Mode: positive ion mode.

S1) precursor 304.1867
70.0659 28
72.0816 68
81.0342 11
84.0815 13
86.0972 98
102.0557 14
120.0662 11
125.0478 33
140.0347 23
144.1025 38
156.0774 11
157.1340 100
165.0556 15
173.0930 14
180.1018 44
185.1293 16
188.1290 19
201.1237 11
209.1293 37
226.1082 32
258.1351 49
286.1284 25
C13H26N3O5+; most likely C13H25N3O5 as [M+H]+. No structure assigned. A better scan would help confirm this. Eluted at 5.6 min.
Candidates for C13H25N3O5 [M+H]+, with the chance of each: 0.23 Thr-Leu-Ala, CC(C)CC(NC(=O)C(N)C(C)O)C(=O)NC(C)C(=O)O; 0.10 Thr-Ile-Ala, CCC(C)C(NC(=O)C(N)C(C)O)C(=O)NC(C)C(=O)O; 0.67 not listed
Peaks: 70.0659 C4H8N+; 72.0816 C4H10N+; 81.0342 C5H5O+; 84.0815 C5H10N+; 86.0972 C5H12N+; 102.0557 C4H8NO2+; 120.0662 C4H10NO3+ loss of C9H16N2O2; 125.0478 C6H7NO2+•; 140.0347 C6H6NO3+ loss of C7H20N2O2; 144.1025 C7H14NO2+ loss of C6H12N2O3; 156.0774 C6H10N3O2+ loss of C7H16O3; 157.1340 C8H17N2O+ loss of C5H9NO4; 165.0556 C9H9O3+ loss of C4H17N3O2; 173.0930 C7H13N2O3+ loss of C6H13NO2; 180.1018 C10H14NO2+ loss of C3H12N2O3; 185.1293 C9H17N2O2+ loss of C4H9NO3; 188.1290 C9H18NO3+ loss of C4H8N2O2; 201.1237 C9H17N2O3+ loss of C4H9NO2; 209.1293 C11H17N2O2+ loss of C2H9NO3; 226.1082 C11H16NO4+ loss of C2H10N2O; 258.1351 C12H20NO5+ loss of CH6N2

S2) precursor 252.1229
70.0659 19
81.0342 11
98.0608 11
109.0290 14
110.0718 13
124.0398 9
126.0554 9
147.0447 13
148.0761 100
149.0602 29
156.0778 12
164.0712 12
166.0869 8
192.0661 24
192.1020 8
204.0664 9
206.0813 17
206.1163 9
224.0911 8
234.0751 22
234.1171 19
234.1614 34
C13H18NO4+; most likely C13H17NO4 as [M+H]+. No structure assigned. Eluted at 5.6 min.
Peaks: 70.0659 C4H8N+ loss of C9H10O4; 81.0342 C5H5O+ loss of C8H13NO3; 98.0608 C5H8NO+ loss of C8H10O3; 109.0290 C6H5O2+ loss of C7H13NO2; 124.0398 C6H6NO2+ loss of C7H12O2; 126.0554 C6H8NO2+ loss of C7H10O2; 147.0447 C9H7O2+ loss of C4H11NO2; 148.0761 C9H10NO+ loss of C4H8O3; 149.0602 C9H9O2+ loss of C4H9NO2; 164.0712 C9H10NO2+ loss of C4H8O2; 166.0869 C9H12NO2+ loss of C4H6O2; 192.0661 C10H10NO3+ loss of C3H8O; 192.1020 C11H14NO2+ loss of C2H4O2; 204.0664 C11H10NO3+ loss of C2H8O; 206.0813 C11H12NO3+ loss of C2H6O

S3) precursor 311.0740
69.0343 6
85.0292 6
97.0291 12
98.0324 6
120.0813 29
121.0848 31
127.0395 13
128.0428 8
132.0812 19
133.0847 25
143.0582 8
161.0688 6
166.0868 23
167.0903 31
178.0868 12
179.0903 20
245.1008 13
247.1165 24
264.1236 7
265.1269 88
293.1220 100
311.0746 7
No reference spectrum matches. No formula scored well. Fragments with one fitting formula: 132.0812 C9H10N+, 127.0395 C6H7O3+, 120.0813 C8H10N+, 97.0291 C5H5O2+, 85.0292 C4H5O2+, 69.0343 C4H5O+. Possible markers: 120.0813 (phenylalanine immonium). Eluted at 5.6 min.

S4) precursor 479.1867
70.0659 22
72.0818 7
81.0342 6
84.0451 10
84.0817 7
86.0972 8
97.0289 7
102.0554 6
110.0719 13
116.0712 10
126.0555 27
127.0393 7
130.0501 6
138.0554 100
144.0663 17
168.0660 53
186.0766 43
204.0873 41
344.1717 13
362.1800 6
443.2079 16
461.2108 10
Likely (NAG)(NAM)-None, CC(=O)NC1C(OC2C(CO)OC(O)C(NC(C)=O)C2OC(C)C(=O)O)OC(CO)C(O)C1O or a close isomer (C19H32N2O13, [M+H-H2O]+). Likely class: Organooxygen compounds. Eluted at 5.6 min.
Candidates, with the chance of each: 0.23 (NAG)(NAM)-None, CC(=O)NC1C(OC2C(CO)OC(O)C(NC(C)=O)C2OC(C)C(=O)O)OC(CO)C(O)C1O as [M+H-H2O]+; 0.07 (NAG)(anNAM)-None, CC(=O)NC1C(OC2C3COC(O3)C(NC(C)=O)C2OC(C)C(=O)O)OC(CO)C(O)C1O as [M+H]+; 0.07 beta-MurNAc-(1->4)-GlcpNAc, CC(=O)NC1C(O)OC(CO)C(OC2OC(CO)C(O)C(OC(C)C(=O)O)C2NC(C)=O)C1O as [M+H-H2O]+; 0.03 CC(=O)NC1C(OC(=O)C(C)OC2C(O)C(CO)OC(O)C2NC(C)=O)OC(CO)C(O)C1O as [M+H-H2O]+; 0.60 not listed
Peaks: 70.0659 C4H8N+; 72.0818 C4H10N+; 81.0342 C5H5O+; 84.0451 C4H6NO+; 84.0817 C5H10N+; 86.0972 C5H12N+; 97.0289 C5H5O2+; 102.0554 C4H8NO2+; 116.0712 C5H10NO2+; 126.0555 C6H8NO2+; 127.0393 C6H7O3+; 130.0501 C5H8NO3+; 138.0554 C7H8NO2+; 144.0663 C6H10NO3+; 168.0660 C8H10NO3+; 186.0766 C8H12NO4+; 204.0873 C8H14NO5+; 344.1717 C16H26NO7+ loss of C3H5NO5

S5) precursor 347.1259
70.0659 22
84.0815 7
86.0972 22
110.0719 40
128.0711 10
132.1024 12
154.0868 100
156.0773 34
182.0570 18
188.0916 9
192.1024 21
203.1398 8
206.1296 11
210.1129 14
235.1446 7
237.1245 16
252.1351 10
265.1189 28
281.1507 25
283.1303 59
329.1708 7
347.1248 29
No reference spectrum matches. No formula scored well. Fragments with one fitting formula: 156.0773 C6H10N3O2+, 154.0868 C8H12NO2+, 132.1024 C6H14NO2+, 128.0711 C6H10NO2+, 110.0719 C5H8N3+, 86.0972 C5H12N+, 84.0815 C5H10N+, 70.0659 C4H8N+. Possible markers: 110.0719 (histidine immonium), 86.0972 (leucine or isoleucine immonium), 70.0659 (proline immonium). Eluted at 5.6 min.

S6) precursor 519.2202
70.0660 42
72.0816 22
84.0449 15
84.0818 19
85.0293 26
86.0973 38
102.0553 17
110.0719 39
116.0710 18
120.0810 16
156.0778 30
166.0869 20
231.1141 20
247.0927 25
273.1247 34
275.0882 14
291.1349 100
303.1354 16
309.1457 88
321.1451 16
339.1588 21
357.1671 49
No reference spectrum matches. No formula scored well. Mass differences fit C6H12O6 to 339.1588. Fragments with one fitting formula: 156.0778 C6H10N3O2+, 120.0810 C8H10N+, 116.0710 C5H10NO2+, 110.0719 C5H8N3+, 102.0553 C4H8NO2+, 86.0973 C5H12N+, 85.0293 C4H5O2+, 84.0818 C5H10N+, 84.0449 C4H6NO+, 72.0816 C4H10N+, 70.0660 C4H8N+. Possible markers: 120.0810 (phenylalanine immonium), 110.0719 (histidine immonium), 86.0973 (leucine or isoleucine immonium). Eluted at 5.6 min.

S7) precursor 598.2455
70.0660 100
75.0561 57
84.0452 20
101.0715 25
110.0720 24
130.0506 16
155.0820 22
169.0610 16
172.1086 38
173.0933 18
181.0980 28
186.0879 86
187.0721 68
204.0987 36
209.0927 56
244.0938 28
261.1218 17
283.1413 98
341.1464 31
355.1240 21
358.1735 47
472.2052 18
Best ion formula, uncertain: C24H36N7O11+. Eluted at 5.6 min.
Peaks: 70.0660 C4H8N+; 75.0561 C2H7N2O+; 84.0452 C4H6NO+; 101.0715 C4H9N2O+; 110.0720 C5H8N3+; 130.0506 C5H8NO3+; 155.0820 C7H11N2O2+; 169.0610 C7H9N2O3+; 172.1086 C7H14N3O2+; 173.0933 C7H13N2O3+; 181.0980 C9H13N2O2+; 186.0879 C7H12N3O3+; 187.0721 C7H11N2O4+; 204.0987 C7H14N3O4+; 209.0927 C10H13N2O3+; 244.0938 C9H14N3O5+; 283.1413 C12H19N4O4+; 472.2052 C19H30N5O9+ loss of C5H6N2O2

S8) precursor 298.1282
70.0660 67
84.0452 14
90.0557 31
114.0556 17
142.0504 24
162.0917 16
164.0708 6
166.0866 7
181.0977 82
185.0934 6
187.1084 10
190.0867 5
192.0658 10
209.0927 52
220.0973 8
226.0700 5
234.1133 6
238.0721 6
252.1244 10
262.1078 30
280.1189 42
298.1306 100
The ion is C14H20NO6+. A better scan would help confirm this. Eluted at 5.6 min.
Peaks: 70.0660 C4H8N+; 84.0452 C4H6NO+; 90.0557 C3H8NO2+; 114.0556 C5H8NO2+ loss of C9H12O4; 142.0504 C6H8NO3+ loss of C8H12O3; 162.0917 C10H12NO+ loss of C4H8O5; 164.0708 C9H10NO2+ loss of C5H10O4; 166.0866 C9H12NO2+ loss of C5H8O4; 190.0867 C11H12NO2+ loss of C3H8O4; 192.0658 C10H10NO3+ loss of C4H10O3; 220.0973 C12H14NO3+ loss of C2H6O3; 234.1133 C13H16NO3+ loss of CH2O2 + H2O; 238.0721 C11H12NO5+ loss of C3H8O; 252.1244 C13H18NO4+ loss of CH2O2; 262.1078 C14H16NO4+ loss of 2 H2O; 280.1189 C14H18NO5+ loss of H2O; 298.1306 precursor

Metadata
Source given for the study: cereal vinegar sediment (food)
Instrument: Q Exactive HF-X
Extract: 80% methanol
Material: cereal vinegar sediment
Method: positive mode, HSS T3, Q Exactive HF-X
Study: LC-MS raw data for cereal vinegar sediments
